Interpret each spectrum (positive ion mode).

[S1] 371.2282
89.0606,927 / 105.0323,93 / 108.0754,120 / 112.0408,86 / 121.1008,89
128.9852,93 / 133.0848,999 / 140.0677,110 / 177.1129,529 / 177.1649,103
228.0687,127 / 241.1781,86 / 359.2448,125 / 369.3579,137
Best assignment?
Tentative composition C16H35O9+. RT = 44 s

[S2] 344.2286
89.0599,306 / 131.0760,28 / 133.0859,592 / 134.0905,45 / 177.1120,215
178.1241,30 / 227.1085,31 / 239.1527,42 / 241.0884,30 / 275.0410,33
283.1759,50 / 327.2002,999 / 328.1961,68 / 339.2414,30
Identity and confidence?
Composition C14H34NO8+; not identified further. Likely class: Organooxygen compounds. A better scan would help confirm this. Estimated probability 0.98. RT = 49 s.
Peaks:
  283.1759: C12H27O7+ (loss of C2H7NO)
  177.1120: C8H17O4+
  133.0859: C6H13O3+
  89.0599: C4H9O2+

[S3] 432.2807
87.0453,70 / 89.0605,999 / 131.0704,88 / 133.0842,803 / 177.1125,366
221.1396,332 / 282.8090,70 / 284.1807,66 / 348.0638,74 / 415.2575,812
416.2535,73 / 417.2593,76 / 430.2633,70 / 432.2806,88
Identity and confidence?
Tentative composition C18H42NO10+. A better scan would help confirm this. Estimated probability 0.81. RT = 48 s.
Peaks:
  432.2806: precursor
  221.1396: C10H21O5+
  177.1125: C8H17O4+
  131.0704: C6H11O3+
  89.0605: C4H9O2+

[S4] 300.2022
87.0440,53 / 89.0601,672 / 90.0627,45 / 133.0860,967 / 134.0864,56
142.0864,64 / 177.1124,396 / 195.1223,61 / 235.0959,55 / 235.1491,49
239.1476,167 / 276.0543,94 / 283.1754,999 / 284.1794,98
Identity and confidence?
[M+NH4]+ of C12H26O7; probably Hexaethylene glycol, OCCOCCOCCOCCOCCOCCO or a near isomer. Likely class: Organooxygen compounds. Estimated probability 0.77. RT = 39 s.
Structure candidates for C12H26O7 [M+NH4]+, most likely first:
  Hexaethylene glycol, OCCOCCOCCOCCOCCOCCO 0.44
  something else 0.56
Peaks:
  283.1754: C12H27O7+ (loss of NH3)
  195.1223: C8H19O5+
  133.0860: C6H13O3+
  89.0601: C4H9O2+
  87.0440: C4H7O2+

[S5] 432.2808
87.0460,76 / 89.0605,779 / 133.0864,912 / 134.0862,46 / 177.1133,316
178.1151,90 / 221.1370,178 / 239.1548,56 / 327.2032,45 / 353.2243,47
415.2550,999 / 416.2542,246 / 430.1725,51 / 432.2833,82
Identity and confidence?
Likely Nonaethylene glycol, OCCOCCOCCOCCOCCOCCOCCOCCOCCO (C18H38O10, [M+NH4]+). Likely class: Organooxygen compounds. Estimated probability 0.84. RT = 48 s.
Structure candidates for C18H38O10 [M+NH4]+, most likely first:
  Nonaethylene glycol, OCCOCCOCCOCCOCCOCCOCCOCCOCCO 0.84
  something else 0.16
Peaks:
  432.2833: precursor
  415.2550: C18H39O10+ (loss of NH3)
  177.1133: C8H17O4+ (*CCOCCOCCOCCO)
  133.0864: C6H13O3+ (*CCOCCOCCO)
  89.0605: C4H9O2+ (*CCOCCO)

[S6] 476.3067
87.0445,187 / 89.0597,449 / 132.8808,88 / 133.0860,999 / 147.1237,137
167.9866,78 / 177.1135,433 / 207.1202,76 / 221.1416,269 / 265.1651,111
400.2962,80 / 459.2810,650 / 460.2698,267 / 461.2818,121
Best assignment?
Tentative composition C20H46NO11+. Likely class: Organooxygen compounds. Estimated probability 0.75. RT = 47 s.
Peaks:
  459.2810: C20H43O11+ (loss of NH3)
  221.1416: C13H19NO2+•
  133.0860: C6H13O3+
  89.0597: C4H9O2+
  87.0445: C4H7O2+

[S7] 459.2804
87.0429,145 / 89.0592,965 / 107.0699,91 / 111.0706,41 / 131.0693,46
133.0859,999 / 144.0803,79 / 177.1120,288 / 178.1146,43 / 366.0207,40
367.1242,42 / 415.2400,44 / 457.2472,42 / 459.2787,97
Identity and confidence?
Likely decaethylene glycol, OCCOCCOCCOCCOCCOCCOCCOCCOCCOCCO (C20H42O11, [M+H]+). A better scan would help confirm this. Estimated probability 0.75. RT = 46 s.
Structure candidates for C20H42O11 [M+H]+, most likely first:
  decaethylene glycol, OCCOCCOCCOCCOCCOCCOCCOCCOCCOCCO 0.75
  something else 0.25
Peaks:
  459.2787: precursor
  177.1120: C8H17O4+ (*CCOCCOCCOCCO)
  133.0859: C6H13O3+ (*CCOCCOCCO)
  107.0699: C4H11O3+ (*OCCOCCO)
  89.0592: C4H9O2+ (*CCOCCO)

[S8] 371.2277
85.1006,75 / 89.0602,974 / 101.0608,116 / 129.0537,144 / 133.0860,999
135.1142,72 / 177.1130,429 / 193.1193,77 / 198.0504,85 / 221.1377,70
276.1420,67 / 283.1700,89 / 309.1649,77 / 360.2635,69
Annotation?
Tentative composition C16H35O9+. Estimated probability 0.89. RT = 38 s.
Peaks:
  177.1130: C8H17O4+
  133.0860: C6H13O3+
  101.0608: C5H9O2+
  89.0602: C4H9O2+
  85.1006: C6H13+

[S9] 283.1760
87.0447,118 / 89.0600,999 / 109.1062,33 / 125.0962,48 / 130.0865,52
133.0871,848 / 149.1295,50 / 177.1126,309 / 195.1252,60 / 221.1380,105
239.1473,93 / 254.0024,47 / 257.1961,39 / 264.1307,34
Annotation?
[M+H]+ of C12H26O7; best candidate, uncertain: Hexaethylene glycol, OCCOCCOCCOCCOCCOCCO. A better scan would help confirm this. Estimated probability 0.53. RT = 38 s.
Structure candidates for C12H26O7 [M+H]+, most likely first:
  Hexaethylene glycol, OCCOCCOCCOCCOCCOCCO 0.53
  something else 0.47
Peaks:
  221.1380: C10H21O5+ (loss of C2H6O2)
  177.1126: C8H17O4+
  133.0871: C6H13O3+
  125.0962: C8H13O+
  89.0600: C4H9O2+
  87.0447: C4H7O2+

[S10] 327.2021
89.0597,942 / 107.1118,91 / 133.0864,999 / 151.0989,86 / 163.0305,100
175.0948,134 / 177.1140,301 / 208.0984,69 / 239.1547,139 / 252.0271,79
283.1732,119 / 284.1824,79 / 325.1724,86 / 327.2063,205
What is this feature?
[M+H]+ of C14H30O8; best candidate, uncertain: heptaethylene glycol, OCCOCCOCCOCCOCCOCCOCCO. Likely class: Organooxygen compounds. Estimated probability 0.58. RT = 37 s.
Structure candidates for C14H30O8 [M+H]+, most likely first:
  heptaethylene glycol, OCCOCCOCCOCCOCCOCCOCCO 0.58
  something else 0.42
Peaks:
  133.0864: C6H13O3+
  89.0597: C4H9O2+

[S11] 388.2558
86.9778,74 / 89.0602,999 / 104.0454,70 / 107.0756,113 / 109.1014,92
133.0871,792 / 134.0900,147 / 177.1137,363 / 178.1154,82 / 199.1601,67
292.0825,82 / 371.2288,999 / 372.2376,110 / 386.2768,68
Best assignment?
Likely Octaethylene glycol, OCCOCCOCCOCCOCCOCCOCCOCCO (C16H34O9, [M+NH4]+). A better scan would help confirm this. Estimated probability 0.78. RT = 48 s.
Structure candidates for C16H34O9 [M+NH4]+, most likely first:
  Octaethylene glycol, OCCOCCOCCOCCOCCOCCOCCOCCO 0.78
  something else 0.22
Peaks:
  371.2288: C16H35O9+ (loss of NH3)
  133.0871: C6H13O3+ (*CCOCCOCCO)
  109.1014: C8H13+
  89.0602: C4H9O2+ (*CCOCCO)

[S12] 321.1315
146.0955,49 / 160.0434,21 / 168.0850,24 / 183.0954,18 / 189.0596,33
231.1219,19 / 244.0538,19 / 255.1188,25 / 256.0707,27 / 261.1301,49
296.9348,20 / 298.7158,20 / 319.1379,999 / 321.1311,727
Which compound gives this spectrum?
Tentative composition C12H26KO7+. This ion alone may not settle the call. Much of the strong signal is not assigned to this ion. RT = 37 s

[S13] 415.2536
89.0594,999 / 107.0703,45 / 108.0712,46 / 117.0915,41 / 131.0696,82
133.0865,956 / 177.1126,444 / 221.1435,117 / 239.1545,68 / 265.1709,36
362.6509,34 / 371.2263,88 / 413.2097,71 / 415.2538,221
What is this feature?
Likely Nonaethylene glycol, OCCOCCOCCOCCOCCOCCOCCOCCOCCO (C18H38O10, [M+H]+). Likely class: Organooxygen compounds. A better scan would help confirm this. Estimated probability 0.89. RT = 46 s.
Structure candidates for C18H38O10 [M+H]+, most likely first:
  Nonaethylene glycol, OCCOCCOCCOCCOCCOCCOCCOCCOCCO 0.89
  something else 0.11
Peaks:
  415.2538: precursor
  177.1126: C8H17O4+ (*CCOCCOCCOCCO)
  133.0865: C6H13O3+ (*CCOCCOCCO)
  131.0696: C6H11O3+
  117.0915: C6H13O2+
  107.0703: C4H11O3+ (*OCCOCCO)
  89.0594: C4H9O2+ (*CCOCCO)

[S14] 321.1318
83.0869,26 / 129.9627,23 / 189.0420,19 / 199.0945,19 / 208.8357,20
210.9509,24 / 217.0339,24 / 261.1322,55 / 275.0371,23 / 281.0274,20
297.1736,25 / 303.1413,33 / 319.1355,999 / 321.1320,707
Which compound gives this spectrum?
Tentative composition C12H26KO7+. This ion alone may not settle the call. Much of the strong signal is not assigned to this ion. RT = 35 s

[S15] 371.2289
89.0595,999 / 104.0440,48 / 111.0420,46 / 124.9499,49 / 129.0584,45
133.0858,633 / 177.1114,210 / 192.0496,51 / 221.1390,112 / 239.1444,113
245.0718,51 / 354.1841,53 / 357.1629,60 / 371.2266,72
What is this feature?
Tentative composition C16H35O9+. A better scan would help confirm this. Estimated probability 0.90. RT = 45 s.
Peaks:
  371.2266: precursor
  221.1390: C10H21O5+
  133.0858: C6H13O3+
  89.0595: C4H9O2+

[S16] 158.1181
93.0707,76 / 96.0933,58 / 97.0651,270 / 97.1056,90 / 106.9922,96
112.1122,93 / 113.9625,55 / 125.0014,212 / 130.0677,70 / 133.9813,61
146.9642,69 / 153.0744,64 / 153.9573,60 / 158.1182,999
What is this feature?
Tentative composition C8H16NO2+. RT = 41 s

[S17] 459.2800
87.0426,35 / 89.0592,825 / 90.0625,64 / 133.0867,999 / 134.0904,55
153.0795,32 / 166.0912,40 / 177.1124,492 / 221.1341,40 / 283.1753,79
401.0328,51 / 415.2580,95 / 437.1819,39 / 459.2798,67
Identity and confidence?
Likely decaethylene glycol, OCCOCCOCCOCCOCCOCCOCCOCCOCCOCCO (C20H42O11, [M+H]+). Estimated probability 0.85. RT = 47 s.
Structure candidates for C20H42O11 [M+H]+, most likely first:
  decaethylene glycol, OCCOCCOCCOCCOCCOCCOCCOCCOCCOCCO 0.85
  something else 0.15
Peaks:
  459.2798: precursor
  283.1753: C12H27O7+ (*OCCOCCOCCOCCOCCOCCO)
  177.1124: C8H17O4+ (*CCOCCOCCOCCO)
  133.0867: C6H13O3+ (*CCOCCOCCO)
  89.0592: C4H9O2+ (*CCOCCO)

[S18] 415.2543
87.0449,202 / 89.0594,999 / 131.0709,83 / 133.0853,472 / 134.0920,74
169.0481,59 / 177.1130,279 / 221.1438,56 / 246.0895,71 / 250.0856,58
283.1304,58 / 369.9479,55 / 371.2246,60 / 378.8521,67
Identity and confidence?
Likely Nonaethylene glycol, OCCOCCOCCOCCOCCOCCOCCOCCOCCO (C18H38O10, [M+H]+). A better scan would help confirm this. Estimated probability 0.77. RT = 45 s.
Structure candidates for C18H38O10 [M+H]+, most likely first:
  Nonaethylene glycol, OCCOCCOCCOCCOCCOCCOCCOCCOCCO 0.77
  COCOCOCCCOCOCCCOCOCCCOCCOCCO 0.05
  something else 0.18
Peaks:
  177.1130: C8H17O4+ (*CCOCCOCCOCCO)
  133.0853: C6H13O3+ (*CCOCCOCCO)
  131.0709: C6H11O3+
  89.0594: C4H9O2+ (*CCOCCO)
  87.0449: C4H7O2+

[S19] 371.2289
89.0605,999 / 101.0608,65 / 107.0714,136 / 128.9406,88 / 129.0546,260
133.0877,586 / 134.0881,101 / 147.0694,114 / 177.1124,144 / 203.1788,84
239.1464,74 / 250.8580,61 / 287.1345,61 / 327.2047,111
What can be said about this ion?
Composition C16H35O9+; not identified further. A better scan would help confirm this. Estimated probability 0.95. RT = 39 s.
Peaks:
  287.1345: C10H23O9+ (loss of C6H12)
  177.1124: C8H17O4+
  129.0546: C6H9O3+
  107.0714: C4H11O3+
  101.0608: C5H9O2+
  89.0605: C4H9O2+

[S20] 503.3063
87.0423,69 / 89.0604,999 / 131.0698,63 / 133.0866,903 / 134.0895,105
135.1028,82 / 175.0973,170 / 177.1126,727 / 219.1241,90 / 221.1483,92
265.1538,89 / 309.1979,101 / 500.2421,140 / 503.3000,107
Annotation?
Likely undecaethylene glycol, OCCOCCOCCOCCOCCOCCOCCOCCOCCOCCOCCO (C22H46O12, [M+H]+). Likely class: Organooxygen compounds. A better scan would help confirm this. Estimated probability 0.77. RT = 48 s.
Structure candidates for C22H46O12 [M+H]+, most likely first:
  undecaethylene glycol, OCCOCCOCCOCCOCCOCCOCCOCCOCCOCCOCCO 0.77
  something else 0.23
Peaks:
  219.1241: C10H19O5+
  177.1126: C8H17O4+ (*CCOCCOCCOCCO)
  175.0973: C8H15O4+
  135.1028: C6H15O3+ (*CCOCCOCCO)
  133.0866: C6H13O3+ (*CCOCCOCCO)
  131.0698: C6H11O3+
  89.0604: C4H9O2+ (*CCOCCO)

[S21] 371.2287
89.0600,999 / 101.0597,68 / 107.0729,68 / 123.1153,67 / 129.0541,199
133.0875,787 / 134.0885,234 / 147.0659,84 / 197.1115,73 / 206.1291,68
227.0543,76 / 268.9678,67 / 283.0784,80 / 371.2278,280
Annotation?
Composition C16H35O9+; not identified further. A better scan would help confirm this. Estimated probability 0.93. RT = 42 s.
Peaks:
  371.2278: precursor
  147.0659: C6H11O4+
  129.0541: C6H9O3+
  101.0597: C5H9O2+
  89.0600: C4H9O2+

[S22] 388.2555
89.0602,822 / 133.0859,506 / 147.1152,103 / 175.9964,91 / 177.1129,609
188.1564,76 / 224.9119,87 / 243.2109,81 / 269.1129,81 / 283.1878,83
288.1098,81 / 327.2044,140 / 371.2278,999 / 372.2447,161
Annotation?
Likely Octaethylene glycol, OCCOCCOCCOCCOCCOCCOCCOCCO (C16H34O9, [M+NH4]+). A better scan would help confirm this. Estimated probability 0.77. RT = 49 s.
Structure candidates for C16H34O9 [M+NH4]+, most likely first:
  Octaethylene glycol, OCCOCCOCCOCCOCCOCCOCCOCCO 0.77
  something else 0.23
Peaks:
  371.2278: C16H35O9+ (loss of NH3)
  177.1129: C8H17O4+ (*CCOCCOCCOCCO)
  133.0859: C6H13O3+ (*CCOCCOCCO)
  89.0602: C4H9O2+ (*CCOCCO)

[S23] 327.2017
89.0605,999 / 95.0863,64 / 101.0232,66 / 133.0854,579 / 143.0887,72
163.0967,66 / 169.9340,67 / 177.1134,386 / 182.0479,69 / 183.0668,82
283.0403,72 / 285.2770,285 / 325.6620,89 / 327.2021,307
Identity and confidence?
[M+H]+ of C14H30O8; best candidate, uncertain: heptaethylene glycol, OCCOCCOCCOCCOCCOCCOCCO. Likely class: Organooxygen compounds. Estimated probability 0.58. RT = 40 s.
Structure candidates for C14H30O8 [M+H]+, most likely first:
  heptaethylene glycol, OCCOCCOCCOCCOCCOCCOCCO 0.58
  something else 0.42
Peaks:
  327.2021: precursor
  177.1134: C8H17O4+
  163.0967: C7H15O4+
  133.0854: C6H13O3+
  101.0232: C4H5O3+
  95.0863: C7H11+
  89.0605: C4H9O2+

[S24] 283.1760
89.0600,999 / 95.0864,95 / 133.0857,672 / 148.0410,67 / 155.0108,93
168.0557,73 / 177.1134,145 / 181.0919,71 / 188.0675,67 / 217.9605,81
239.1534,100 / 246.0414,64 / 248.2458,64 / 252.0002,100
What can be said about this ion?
[M+H]+ of C12H26O7; best candidate, uncertain: Hexaethylene glycol, OCCOCCOCCOCCOCCOCCO. Estimated probability 0.58. RT = 36 s.
Structure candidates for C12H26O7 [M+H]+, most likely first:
  Hexaethylene glycol, OCCOCCOCCOCCOCCOCCO 0.58
  something else 0.42
Peaks:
  177.1134: C8H17O4+
  133.0857: C6H13O3+
  95.0864: C7H11+
  89.0600: C4H9O2+

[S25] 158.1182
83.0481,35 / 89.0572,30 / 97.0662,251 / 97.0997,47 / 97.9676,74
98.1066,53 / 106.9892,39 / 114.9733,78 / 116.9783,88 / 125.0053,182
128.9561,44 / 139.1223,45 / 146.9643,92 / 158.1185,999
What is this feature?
Tentative composition C8H16NO2+. A better scan would help confirm this. RT = 42 s

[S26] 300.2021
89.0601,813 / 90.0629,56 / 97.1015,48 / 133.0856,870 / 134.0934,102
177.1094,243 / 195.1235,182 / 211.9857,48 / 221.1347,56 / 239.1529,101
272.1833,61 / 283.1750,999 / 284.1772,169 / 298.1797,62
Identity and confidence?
[M+NH4]+ of C12H26O7; probably Hexaethylene glycol, OCCOCCOCCOCCOCCOCCO or a near isomer. Likely class: Organooxygen compounds. Estimated probability 0.75. RT = 38 s.
Structure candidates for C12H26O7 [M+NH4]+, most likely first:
  Hexaethylene glycol, OCCOCCOCCOCCOCCOCCO 0.44
  something else 0.56
Peaks:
  283.1750: C12H27O7+ (loss of NH3)
  195.1235: C8H19O5+
  133.0856: C6H13O3+
  97.1015: C7H13+
  89.0601: C4H9O2+

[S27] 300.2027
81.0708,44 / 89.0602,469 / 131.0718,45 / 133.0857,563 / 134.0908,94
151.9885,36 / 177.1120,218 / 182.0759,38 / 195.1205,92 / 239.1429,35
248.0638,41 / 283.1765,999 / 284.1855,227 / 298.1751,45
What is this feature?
Tentative composition C12H30NO7+. This ion alone may not settle the call. Estimated probability 0.53. RT = 40 s.
Peaks:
  283.1765: C12H27O7+ (loss of NH3)
  133.0857: C6H13O3+
  89.0602: C4H9O2+
  81.0708: C6H9+

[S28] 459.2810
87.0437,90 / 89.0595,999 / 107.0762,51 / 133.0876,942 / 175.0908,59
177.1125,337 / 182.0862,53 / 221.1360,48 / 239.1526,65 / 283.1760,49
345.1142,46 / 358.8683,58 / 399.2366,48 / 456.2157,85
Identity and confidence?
Likely decaethylene glycol, OCCOCCOCCOCCOCCOCCOCCOCCOCCOCCO (C20H42O11, [M+H]+). A better scan would help confirm this. Estimated probability 0.75. RT = 45 s.
Structure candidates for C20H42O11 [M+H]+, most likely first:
  decaethylene glycol, OCCOCCOCCOCCOCCOCCOCCOCCOCCOCCO 0.75
  something else 0.25
Peaks:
  283.1760: C12H27O7+ (*OCCOCCOCCOCCOCCOCCO)
  177.1125: C8H17O4+ (*CCOCCOCCOCCO)
  89.0595: C4H9O2+ (*CCOCCO)
  87.0437: C4H7O2+

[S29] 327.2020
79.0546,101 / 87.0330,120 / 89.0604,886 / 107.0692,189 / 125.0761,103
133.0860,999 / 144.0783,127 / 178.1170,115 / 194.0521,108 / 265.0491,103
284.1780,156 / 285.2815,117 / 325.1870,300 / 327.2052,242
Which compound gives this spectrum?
[M+H]+ of C14H30O8; best candidate, uncertain: heptaethylene glycol, OCCOCCOCCOCCOCCOCCOCCO. Likely class: Organooxygen compounds. Estimated probability 0.58. RT = 40 s.
Structure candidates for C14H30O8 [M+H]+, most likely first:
  heptaethylene glycol, OCCOCCOCCOCCOCCOCCOCCO 0.58
  something else 0.42
Peaks:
  327.2052: precursor
  133.0860: C6H13O3+
  89.0604: C4H9O2+
  79.0546: C6H7+

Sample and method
Organism: Homo sapiens
Instrument: maXis
Method: maXis QTOF LC-MS
Treatment: diet with fewer than 10 types of plants
Project: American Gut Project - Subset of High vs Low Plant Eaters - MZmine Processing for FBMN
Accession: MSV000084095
